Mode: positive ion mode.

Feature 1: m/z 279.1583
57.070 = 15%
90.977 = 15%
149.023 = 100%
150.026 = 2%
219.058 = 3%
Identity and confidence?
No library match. Tentative formulas, best first: C16H23O4+ 0.60. The first would be C16H22O4 as [M+H]+. If C16H23O4+: peaks explained: 149.023 C8H5O3+, 57.070 C4H9+. It comes off at 10.6 min.

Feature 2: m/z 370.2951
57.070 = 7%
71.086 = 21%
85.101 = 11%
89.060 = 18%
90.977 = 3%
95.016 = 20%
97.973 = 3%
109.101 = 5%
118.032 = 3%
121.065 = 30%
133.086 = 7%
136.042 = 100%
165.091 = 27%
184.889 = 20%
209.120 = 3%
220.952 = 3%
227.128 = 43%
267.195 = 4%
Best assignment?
Composition C21H40NO4+; not identified further. It comes off at 10.6 min.
Peak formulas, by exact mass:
227.128 C12H19O4+ loss of C9H21N
165.091 C10H13O2+
121.065 C8H9O+
109.101 C8H13+
85.101 C6H13+
71.086 C5H11+
57.070 C4H9+

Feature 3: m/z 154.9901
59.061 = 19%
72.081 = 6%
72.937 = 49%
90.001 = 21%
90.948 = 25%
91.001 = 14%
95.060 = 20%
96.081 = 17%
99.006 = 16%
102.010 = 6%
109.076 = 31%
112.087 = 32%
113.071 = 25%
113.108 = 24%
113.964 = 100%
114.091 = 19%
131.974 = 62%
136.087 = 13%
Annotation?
Probably not a sample metabolite as such: iron adduct ion, FeC4H7N2O+. It comes off at 10.6 min.

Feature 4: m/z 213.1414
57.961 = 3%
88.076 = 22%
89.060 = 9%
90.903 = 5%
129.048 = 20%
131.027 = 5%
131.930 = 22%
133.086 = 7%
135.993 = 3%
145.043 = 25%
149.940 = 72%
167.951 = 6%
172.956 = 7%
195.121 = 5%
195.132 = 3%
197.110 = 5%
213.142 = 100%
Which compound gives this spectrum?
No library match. No confident formula. It comes off at 10.6 min.

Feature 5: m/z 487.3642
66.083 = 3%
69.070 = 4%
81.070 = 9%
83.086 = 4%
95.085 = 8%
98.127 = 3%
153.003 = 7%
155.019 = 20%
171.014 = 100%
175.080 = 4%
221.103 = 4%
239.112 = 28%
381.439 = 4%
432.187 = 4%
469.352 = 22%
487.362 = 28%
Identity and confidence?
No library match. No confident formula. By mass alone: 95.085 C7H11+, 81.070 C6H9+. It comes off at 10.6 min.

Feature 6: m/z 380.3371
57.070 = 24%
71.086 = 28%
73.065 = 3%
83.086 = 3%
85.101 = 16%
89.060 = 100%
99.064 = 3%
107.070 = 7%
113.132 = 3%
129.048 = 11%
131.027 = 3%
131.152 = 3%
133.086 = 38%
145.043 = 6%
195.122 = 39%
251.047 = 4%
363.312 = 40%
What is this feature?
Likely 3,6,9,12-Tetraoxatetracosan-1-ol, CCCCCCCCCCCCOCCOCCOCCOCCO or a close isomer (C20H42O5, [M+NH4]+). Likely class: Organooxygen compounds. This scan alone may not settle the call. It comes off at 10.7 min.
Peak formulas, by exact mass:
195.122 C8H19O5+ loss of C12H27N
107.070 C4H11O3+
85.101 C6H13+
71.086 C5H11+
57.070 C4H9+
Possible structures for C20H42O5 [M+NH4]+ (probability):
3,6,9,12-Tetraoxatetracosan-1-ol, CCCCCCCCCCCCOCCOCCOCCOCCO: 0.71
2-[2-[2-[2-(5-methylundecoxy)ethoxy]ethoxy]ethoxy]ethanol, CCCCCCC(C)CCCCOCCOCCOCCOCCO: 0.04
none of these: 0.25

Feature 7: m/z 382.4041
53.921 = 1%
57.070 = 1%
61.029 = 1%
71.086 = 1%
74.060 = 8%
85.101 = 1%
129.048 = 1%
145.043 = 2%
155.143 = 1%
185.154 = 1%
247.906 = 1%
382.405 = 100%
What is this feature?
Ion C25H52NO+, likely [M+H]+ of C25H51NO; structure open. It comes off at 10.7 min.
Peak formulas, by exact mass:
382.405 precursor
155.143 C10H19O+
85.101 C6H13+
74.060 C3H8NO+
71.086 C5H11+
57.070 C4H9+

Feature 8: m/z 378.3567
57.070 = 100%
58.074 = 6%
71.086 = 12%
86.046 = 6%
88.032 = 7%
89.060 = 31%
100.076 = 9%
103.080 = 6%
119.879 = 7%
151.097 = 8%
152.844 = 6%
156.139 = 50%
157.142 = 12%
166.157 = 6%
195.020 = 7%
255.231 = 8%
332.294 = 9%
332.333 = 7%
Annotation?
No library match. No confident formula. By mass alone: 156.139 C9H18NO+, 100.076 C5H10NO+, 89.060 C4H9O2+, 71.086 C5H11+, 57.070 C4H9+. Often a marker: 89.060 (polyethylene glycol unit); isomers are possible. It comes off at 10.7 min.

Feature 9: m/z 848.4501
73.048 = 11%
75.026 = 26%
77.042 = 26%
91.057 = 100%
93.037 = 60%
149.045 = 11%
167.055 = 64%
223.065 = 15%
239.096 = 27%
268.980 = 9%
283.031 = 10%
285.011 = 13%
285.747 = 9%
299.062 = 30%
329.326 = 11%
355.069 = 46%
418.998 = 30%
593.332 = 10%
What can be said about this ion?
Reads as siloxane background ion. It comes off at 10.8 min.

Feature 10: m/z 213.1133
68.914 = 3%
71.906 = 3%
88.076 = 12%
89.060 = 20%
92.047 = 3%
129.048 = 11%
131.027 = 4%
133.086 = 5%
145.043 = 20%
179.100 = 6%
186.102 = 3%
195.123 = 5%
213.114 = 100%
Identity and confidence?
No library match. No confident formula. Mass differences fit HCN to 186.102. By mass alone: 133.086 C6H13O3+, 89.060 C4H9O2+, 88.076 C4H10NO+. Often a marker: 133.086 (polyethylene glycol unit), 89.060 (polyethylene glycol unit); isomers are possible. It comes off at 10.9 min.

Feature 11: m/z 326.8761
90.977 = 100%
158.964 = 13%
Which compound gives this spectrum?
Probably not a sample metabolite as such: salt cluster ion, C2H6O6Cl2Na4K+. It comes off at 11.1 min.

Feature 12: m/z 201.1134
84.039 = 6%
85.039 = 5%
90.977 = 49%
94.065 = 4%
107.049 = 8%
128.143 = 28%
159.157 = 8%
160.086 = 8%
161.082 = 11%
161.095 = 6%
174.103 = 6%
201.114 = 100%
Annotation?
Tentative composition C11H13N4+. This spectrum alone may not be enough to confirm it. It comes off at 11.1 min.

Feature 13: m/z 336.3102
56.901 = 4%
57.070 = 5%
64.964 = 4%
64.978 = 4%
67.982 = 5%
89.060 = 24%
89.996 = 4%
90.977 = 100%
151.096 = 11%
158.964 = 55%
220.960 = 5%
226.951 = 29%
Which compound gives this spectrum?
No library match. No confident formula. By mass alone: 89.060 C4H9O2+, 57.070 C4H9+. Often a marker: 89.060 (polyethylene glycol unit); isomers are possible. It comes off at 11.2 min.

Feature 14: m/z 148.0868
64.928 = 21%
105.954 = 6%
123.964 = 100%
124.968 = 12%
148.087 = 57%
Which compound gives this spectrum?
Tentative composition C8H10N3+. Possibly formed in the source. Some main peaks are unassigned, so the spectrum may be mixed. It comes off at 11.3 min.

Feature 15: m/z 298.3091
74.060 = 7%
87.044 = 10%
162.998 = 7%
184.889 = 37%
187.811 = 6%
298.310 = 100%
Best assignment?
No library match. No confident formula. By mass alone: 87.044 C4H7O2+, 74.060 C3H8NO+. It comes off at 11.3 min.

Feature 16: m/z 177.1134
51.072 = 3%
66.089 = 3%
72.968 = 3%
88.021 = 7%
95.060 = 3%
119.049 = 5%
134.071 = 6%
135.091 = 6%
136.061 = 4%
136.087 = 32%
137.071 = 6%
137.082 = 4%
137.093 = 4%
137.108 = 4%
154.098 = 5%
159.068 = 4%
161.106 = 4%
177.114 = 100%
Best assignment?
Tentative composition C9H13N4+. This spectrum alone may not be enough to confirm it. It comes off at 11.3 min.
Peak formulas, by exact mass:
177.114 precursor
137.108 C8H13N2+ loss of CN2
137.082 C6H9N4+ loss of C3H4
136.087 C7H10N3+ loss of C2H3N
135.091 C8H11N2+ loss of CH2N2
134.071 C7H8N3+ loss of C2H5N
95.060 C5H7N2+ loss of C4H6N2

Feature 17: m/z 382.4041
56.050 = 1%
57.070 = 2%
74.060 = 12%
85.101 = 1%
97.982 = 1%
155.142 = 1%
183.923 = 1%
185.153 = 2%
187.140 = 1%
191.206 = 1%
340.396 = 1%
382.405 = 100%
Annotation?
[M+H]+ of C25H51NO; a weak lead is N-docosyl-N-methylacetamide, CCCCCCCCCCCCCCCCCCCCCCN(C)C(C)=O or something close to it. It comes off at 11.5 min.
Peak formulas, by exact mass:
382.405 precursor
155.142 C10H19O+
85.101 C6H13+
74.060 C3H8NO+
57.070 C4H9+
56.050 C3H6N+
Possible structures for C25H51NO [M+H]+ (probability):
N-docosyl-N-methylacetamide, CCCCCCCCCCCCCCCCCCCCCCN(C)C(C)=O: 0.66
none of these: 0.34

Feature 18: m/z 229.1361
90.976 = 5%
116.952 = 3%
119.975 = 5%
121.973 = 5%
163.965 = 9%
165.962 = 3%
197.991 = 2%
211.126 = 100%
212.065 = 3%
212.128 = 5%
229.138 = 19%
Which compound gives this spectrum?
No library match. Tentative formulas, best first: C11H21N2OS+ 0.41. Mass differences fit H2O to 211.126. It comes off at 11.5 min.

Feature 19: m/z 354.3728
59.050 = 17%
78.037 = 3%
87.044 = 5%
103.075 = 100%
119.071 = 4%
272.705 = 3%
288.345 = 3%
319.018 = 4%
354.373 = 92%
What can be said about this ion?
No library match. No confident formula. By mass alone: 103.075 C5H11O2+, 87.044 C4H7O2+, 59.050 C3H7O+. It comes off at 11.5 min.

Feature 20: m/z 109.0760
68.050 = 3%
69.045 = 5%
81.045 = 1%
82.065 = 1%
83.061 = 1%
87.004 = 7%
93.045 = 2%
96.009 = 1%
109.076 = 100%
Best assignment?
Composition C6H9N2+; not identified further. It comes off at 11.6 min.
Peak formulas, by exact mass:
109.076 precursor
93.045 C5H5N2+ loss of CH4
83.061 C4H7N2+ loss of C2H2
82.065 C5H8N+ loss of HCN
81.045 C4H5N2+ loss of C2H4
69.045 C3H5N2+ loss of C3H4
68.050 C4H6N+ loss of C2H3N

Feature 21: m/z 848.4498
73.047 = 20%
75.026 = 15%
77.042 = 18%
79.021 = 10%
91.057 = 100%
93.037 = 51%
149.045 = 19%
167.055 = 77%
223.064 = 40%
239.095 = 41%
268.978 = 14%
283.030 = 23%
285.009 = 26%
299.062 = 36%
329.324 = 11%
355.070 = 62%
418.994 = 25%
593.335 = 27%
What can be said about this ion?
Reads as siloxane background ion. It comes off at 11.6 min.

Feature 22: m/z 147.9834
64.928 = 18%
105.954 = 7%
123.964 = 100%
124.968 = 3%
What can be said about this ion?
Reads as inorganic or metal-containing ion. It comes off at 11.7 min.

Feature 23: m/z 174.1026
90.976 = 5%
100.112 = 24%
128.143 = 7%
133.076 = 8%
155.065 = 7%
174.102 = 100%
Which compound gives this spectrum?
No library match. No confident formula. By mass alone: 133.076 C8H9N2+, 100.112 C6H14N+. It comes off at 11.9 min.

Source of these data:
Instrument: Q Exactive
Study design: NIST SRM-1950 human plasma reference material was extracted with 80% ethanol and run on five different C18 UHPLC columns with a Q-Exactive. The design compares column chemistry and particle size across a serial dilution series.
Sample metadata: run type: blank; method: Kinetex 1.3 um C18
Title: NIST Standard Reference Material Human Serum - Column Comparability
